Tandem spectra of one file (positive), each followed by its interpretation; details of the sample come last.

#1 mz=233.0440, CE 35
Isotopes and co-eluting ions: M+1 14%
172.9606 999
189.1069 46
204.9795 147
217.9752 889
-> Reads as inorganic or metal-containing ion. A better scan would help confirm this. (p = 0.78). tR 85.8 min.

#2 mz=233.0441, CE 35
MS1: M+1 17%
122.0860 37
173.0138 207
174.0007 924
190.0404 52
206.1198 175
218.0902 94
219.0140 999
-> Reads as inorganic or metal-containing ion. A better scan would help confirm this. (p = 0.78). tR 85.9 min.

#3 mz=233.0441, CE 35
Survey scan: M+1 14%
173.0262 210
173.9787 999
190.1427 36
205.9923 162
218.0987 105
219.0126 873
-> Reads as inorganic or metal-containing ion. A better scan would help confirm this. (p = 0.78). tR 85.9 min.

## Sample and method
Listed for the study as a whole: Petroselinum crispum, blank sample
Acquired on: LTQ-FT (Thermo Fisher Scientific)
Run details: tissue: shoot; treatment: cultivation shelf grown; organism: Petroselinum crispum
Data set: LC-MS analysis of parsley
